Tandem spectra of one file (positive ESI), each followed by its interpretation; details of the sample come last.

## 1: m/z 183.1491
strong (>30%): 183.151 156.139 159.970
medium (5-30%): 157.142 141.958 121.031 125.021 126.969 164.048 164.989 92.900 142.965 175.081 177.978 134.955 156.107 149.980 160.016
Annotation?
Neutral losses: HCN to 156.139. Small ions: 156.139 C9H18NO+. Observed at 4.6 min.

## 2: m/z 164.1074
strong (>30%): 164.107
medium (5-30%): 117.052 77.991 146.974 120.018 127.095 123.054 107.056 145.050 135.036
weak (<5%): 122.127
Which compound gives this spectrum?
Best ion formula, uncertain: C10H14NO+. This scan alone may not settle the call. Observed at 4.9 min.

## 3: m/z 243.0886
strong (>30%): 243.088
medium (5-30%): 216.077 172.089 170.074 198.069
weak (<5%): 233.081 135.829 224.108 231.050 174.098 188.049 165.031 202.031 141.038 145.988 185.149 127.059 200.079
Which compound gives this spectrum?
Tentatively lumichrome, Cc1cc2nc3[nH]c(=O)[nH]c(=O)c3nc2cc1C (C12H10N4O2, [M+H]+). Observed at 4.4 min.

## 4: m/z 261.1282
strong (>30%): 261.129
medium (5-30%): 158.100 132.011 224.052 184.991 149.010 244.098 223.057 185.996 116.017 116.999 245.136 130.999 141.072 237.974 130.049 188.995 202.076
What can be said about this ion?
Best ion formula, uncertain: C11H21N2O3S+. This scan alone may not settle the call. Observed at 4.6 min.

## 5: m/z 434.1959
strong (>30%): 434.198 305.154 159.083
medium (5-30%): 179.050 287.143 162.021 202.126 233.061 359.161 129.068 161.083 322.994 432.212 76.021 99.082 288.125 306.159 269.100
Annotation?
Likely formula C18H31N3O7S ([M+H]+, ion C18H32N3O7S+). Class: Carboxylic acids and derivatives. Observed at 4.5 min.
Peak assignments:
  76.021: C2H6NS+
  159.083: C8H15OS+
  162.021: C5H8NO3S+
  179.050: C13H7O+
  202.126: C10H20NOS+
  287.143: C13H23N2O3S+ loss of C5H9NO4
  305.154: C13H25N2O4S+ loss of C5H7NO3
  359.161: C16H27N2O5S+ loss of C2H5NO2
  434.198: C18H32N3O7S+ (precursor)
Candidates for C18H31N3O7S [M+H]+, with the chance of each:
  CCCCCC(=O)CCSCC(NC(=O)CCC(N)C(=O)O)C(=O)NCC(=O)O (in silico) 0.19
  other 0.81

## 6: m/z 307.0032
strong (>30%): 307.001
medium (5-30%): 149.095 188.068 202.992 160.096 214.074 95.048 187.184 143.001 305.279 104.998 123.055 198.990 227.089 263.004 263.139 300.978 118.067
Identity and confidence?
Ion formula C10H9ClN4NaO2S+; adduct and structure open. This ion alone may not settle the call. Observed at 4.0 min.

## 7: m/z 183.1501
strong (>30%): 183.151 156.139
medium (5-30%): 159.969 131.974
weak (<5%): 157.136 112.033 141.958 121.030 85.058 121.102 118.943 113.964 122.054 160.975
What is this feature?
Ranked ion formulas (unconfirmed): C10H19N2O+ (30% of fragment height). Neutral losses: HCN to 156.139. Observed at 4.6 min.

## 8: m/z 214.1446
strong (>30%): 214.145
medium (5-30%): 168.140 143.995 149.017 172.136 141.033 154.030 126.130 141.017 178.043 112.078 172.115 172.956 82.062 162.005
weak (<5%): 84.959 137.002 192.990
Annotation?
Ion formula C11H20NO3+; adduct and structure open. This scan alone may not settle the call. Observed at 5.2 min.

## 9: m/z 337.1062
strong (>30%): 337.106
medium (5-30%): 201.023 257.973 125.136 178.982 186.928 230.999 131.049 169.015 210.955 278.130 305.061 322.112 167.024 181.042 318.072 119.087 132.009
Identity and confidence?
Best ion formula, uncertain: C18H18NaO5+. This scan alone may not settle the call. Observed at 5.1 min.

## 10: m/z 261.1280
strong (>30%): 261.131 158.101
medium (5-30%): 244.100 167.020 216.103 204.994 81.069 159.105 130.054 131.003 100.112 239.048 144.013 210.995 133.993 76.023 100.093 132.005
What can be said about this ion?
Neutral losses: NH3 to 244.100. Small ions: 100.112 C6H14N+. Observed at 4.4 min.

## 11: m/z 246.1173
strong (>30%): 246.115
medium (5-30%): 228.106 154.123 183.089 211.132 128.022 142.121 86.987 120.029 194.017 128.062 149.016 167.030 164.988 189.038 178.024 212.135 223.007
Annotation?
Ion formula C11H20NO3S+; adduct and structure open. This scan alone may not settle the call. Observed at 5.1 min.

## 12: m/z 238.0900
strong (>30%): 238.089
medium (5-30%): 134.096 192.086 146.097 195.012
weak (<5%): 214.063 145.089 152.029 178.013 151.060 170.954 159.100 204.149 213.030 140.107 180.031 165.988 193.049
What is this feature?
Best ion formula, uncertain: C12H16NO2S+. This spectrum alone may not be enough to confirm it. Observed at 4.5 min.

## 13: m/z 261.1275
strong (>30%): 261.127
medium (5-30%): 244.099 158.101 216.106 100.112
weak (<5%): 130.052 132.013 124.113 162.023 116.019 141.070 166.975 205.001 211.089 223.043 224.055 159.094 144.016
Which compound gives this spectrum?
Best ion formula, uncertain: C11H21N2O3S+. Observed at 4.5 min.
Peak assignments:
  100.112: C6H14N+ loss of C5H7NO3S
  124.113: C8H14N+ loss of C3H7NO3S
  141.070: C11H9+ loss of H12N2O3S
  159.094: C7H15N2S+ loss of C4H6O3
  162.023: C5H8NO3S+ loss of C6H13N
  211.089: C10H15N2OS+ loss of CH6O2
  216.106: C10H18NO2S+ loss of CH3NO
  244.099: C11H18NO3S+ loss of NH3
  261.127: C11H21N2O3S+ (precursor)

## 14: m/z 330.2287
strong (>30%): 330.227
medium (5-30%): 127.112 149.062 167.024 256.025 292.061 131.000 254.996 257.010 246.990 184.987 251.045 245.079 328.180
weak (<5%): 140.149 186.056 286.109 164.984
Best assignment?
Best ion formula, uncertain: C17H32NO5+. This scan alone may not settle the call. Observed at 4.8 min.

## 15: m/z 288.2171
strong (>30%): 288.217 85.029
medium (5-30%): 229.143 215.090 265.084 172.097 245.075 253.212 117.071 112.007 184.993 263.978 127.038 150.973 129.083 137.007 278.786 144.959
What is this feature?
Best ion formula, uncertain: C15H30NO4+. Observed at 5.2 min.

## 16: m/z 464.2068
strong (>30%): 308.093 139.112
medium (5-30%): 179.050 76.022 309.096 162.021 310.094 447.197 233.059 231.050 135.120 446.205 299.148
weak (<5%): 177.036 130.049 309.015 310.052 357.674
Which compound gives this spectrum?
Likely 4-hydroxynonenal glutathione, CCCCCC(O)C(CC=O)SCC(NC(=O)CCC(N)C(=O)O)C(=O)NCC(=O)O or a close isomer (C19H33N3O8S, [M+H]+). Class: Carboxylic acids and derivatives. Observed at 4.0 min.
Peak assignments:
  76.022: C2H6NS+
  130.049: C5H8NO3+
  139.112: C9H15O+
  162.021: C5H8NO3S+
  177.036: C10H9OS+
  231.050: C9H11O7+
  299.148: C15H23O6+ loss of C4H11N3O2S
  310.094: C11H20NO7S+ loss of C8H14N2O
Candidates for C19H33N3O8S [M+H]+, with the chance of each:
  GSHNA, CCCCCC1OC(O)CC1SCC(NC(=O)CCC(N)C(=O)O)C(=O)NCC(=O)O 0.30
  4-hydroxynonenal glutathione, CCCCCC(O)C(CC=O)SCC(NC(=O)CCC(N)C(=O)O)C(=O)NCC(=O)O 0.24
  other 0.46

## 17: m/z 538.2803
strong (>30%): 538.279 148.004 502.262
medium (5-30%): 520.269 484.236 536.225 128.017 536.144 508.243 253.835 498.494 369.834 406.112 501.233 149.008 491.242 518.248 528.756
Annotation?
Tentatively Taurocholic acid, CC(CCC(=O)NCCS(=O)(=O)O)C1CCC2C3C(O)CC4CC(O)CCC4(C)C3CC(O)C12C or a related isomer (C26H45NO7S, [M+Na]+). Class: Steroids and steroid derivatives. Observed at 5.1 min.
Peak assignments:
  128.017: C5H6NOS+
  491.242: C25H40NaO6S+ loss of CH5NO
  520.269: C26H43NNaO6S+ loss of H2O
  538.279: C26H45NNaO7S+ (precursor)

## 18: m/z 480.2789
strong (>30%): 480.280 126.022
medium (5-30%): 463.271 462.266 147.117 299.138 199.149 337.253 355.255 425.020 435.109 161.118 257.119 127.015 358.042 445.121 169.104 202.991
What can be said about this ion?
Best ion formula, uncertain: C26H42NO5S+. May be an in-source fragment. Observed at 5.1 min.

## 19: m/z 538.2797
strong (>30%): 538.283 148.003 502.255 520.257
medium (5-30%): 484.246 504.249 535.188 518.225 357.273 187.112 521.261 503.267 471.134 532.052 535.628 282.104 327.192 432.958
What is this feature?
Tentatively Taurocholic acid, CC(CCC(=O)NCCS(=O)(=O)O)C1CCC2C3C(O)CC4CC(O)CCC4(C)C3CC(O)C12C or a related isomer (C26H45NO7S, [M+Na]+). Observed at 5.2 min.

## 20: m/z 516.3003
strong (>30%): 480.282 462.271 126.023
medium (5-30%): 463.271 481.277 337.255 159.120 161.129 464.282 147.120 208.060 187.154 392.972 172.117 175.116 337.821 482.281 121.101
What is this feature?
Likely formula C26H45NO7S ([M+H]+, ion C26H46NO7S+). Class: Steroids and steroid derivatives. Observed at 5.1 min.
Peak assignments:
  121.101: C9H13+
  126.023: C2H8NO3S+
  147.120: C8H19S+
  159.120: C9H19S+
  172.117: C9H18NS+
  175.116: C9H19OS+
  208.060: C10H10NO4+
  462.271: C26H40NO4S+ loss of 3 H2O
  463.271: C23H43O7S+ loss of C3H3N
Candidates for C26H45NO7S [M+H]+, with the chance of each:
  taurohyocholic acid, CC(CCC(=O)NCCS(=O)(=O)O)C1CCC2C3C(O)C(O)C4CC(O)CCC4(C)C3CCC12C 0.14
  CC(CCC(=O)NCCS(=O)(=O)O)C1CCC2C3(O)CCC4CC(O)CCC4(C)C3CC(O)C12C 0.07
  other 0.79

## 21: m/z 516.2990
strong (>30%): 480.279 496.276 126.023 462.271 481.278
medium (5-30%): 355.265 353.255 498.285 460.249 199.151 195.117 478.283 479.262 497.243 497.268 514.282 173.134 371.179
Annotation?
Tentatively Taurocholic acid, CC(CCC(=O)NCCS(=O)(=O)O)C1CCC2C3C(O)CC4CC(O)CCC4(C)C3CC(O)C12C or a related isomer (C26H45NO7S, [M+H]+). Class: Steroids and steroid derivatives. Observed at 5.2 min.
Peak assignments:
  126.023: C2H8NO3S+
  173.134: C13H17+
  195.117: C15H15+
  199.151: C12H23S+
  353.255: C17H37O7+ loss of C9H9NS
  462.271: C26H40NO4S+ loss of 3 H2O
  478.283: C23H44NO7S+ loss of C3H2
  480.279: C26H42NO5S+ loss of 2 H2O
  498.285: C26H44NO6S+ loss of H2O
Candidates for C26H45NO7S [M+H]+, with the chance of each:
  CC(CCC(=O)O)C1CCC2C3C(O)CC4CC(NCCS(=O)(=O)O)CCC4(C)C3CC(O)C12C 0.22
  CC(CCC(=O)NCCS(=O)(=O)O)C1CCC2C3(O)CCC4CC(O)CCC4(C)C3CC(O)C12C 0.07
  taurohyocholic acid, CC(CCC(=O)NCCS(=O)(=O)O)C1CCC2C3C(O)C(O)C4CC(O)CCC4(C)C3CCC12C 0.07
  Taurocholic acid, CC(CCC(=O)NCCS(=O)(=O)O)C1CCC2C3C(O)CC4CC(O)CCC4(C)C3CC(O)C12C 0.03
  other 0.61

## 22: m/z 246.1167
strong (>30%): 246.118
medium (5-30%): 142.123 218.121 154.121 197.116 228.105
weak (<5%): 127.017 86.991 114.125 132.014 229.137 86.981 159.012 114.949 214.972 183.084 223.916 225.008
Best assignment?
Ion formula C11H20NO3S+; adduct and structure open. This scan alone may not settle the call. Observed at 5.1 min.

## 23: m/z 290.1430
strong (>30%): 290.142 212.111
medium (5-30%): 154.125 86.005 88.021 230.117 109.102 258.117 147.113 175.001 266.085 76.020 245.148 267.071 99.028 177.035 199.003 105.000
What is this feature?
Neutral losses: CH4O to 258.117. Small ions: 109.102 C8H13+. Observed at 4.6 min.

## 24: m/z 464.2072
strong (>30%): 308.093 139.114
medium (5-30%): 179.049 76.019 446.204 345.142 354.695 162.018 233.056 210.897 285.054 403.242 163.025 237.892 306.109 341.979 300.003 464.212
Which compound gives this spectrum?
Best ion formula, uncertain: C19H34N3O8S+. Observed at 4.1 min.
Peak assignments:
  233.056: C11H9N2O4+
Candidates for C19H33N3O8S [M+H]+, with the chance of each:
  4-hydroxynonenal glutathione, CCCCCC(O)C(CC=O)SCC(NC(=O)CCC(N)C(=O)O)C(=O)NCC(=O)O 0.30
  GSHNA, CCCCCC1OC(O)CC1SCC(NC(=O)CCC(N)C(=O)O)C(=O)NCC(=O)O 0.08
  other 0.62

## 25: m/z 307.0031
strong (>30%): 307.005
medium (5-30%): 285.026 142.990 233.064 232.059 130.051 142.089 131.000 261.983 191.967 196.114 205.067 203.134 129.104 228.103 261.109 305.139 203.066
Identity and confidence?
Ion formula C10H9ClN4NaO2S+; adduct and structure open. This ion alone may not settle the call. Observed at 4.0 min.

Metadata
Organism or sample type: Mus musculus
Mass spectrometer: Bruker impact HD (Q-TOF)
Preparation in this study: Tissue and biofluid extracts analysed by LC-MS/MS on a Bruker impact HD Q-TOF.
This injection: material: fetal liver; time: embryonic day 17.5; treatment: saline (vehicle control)
Data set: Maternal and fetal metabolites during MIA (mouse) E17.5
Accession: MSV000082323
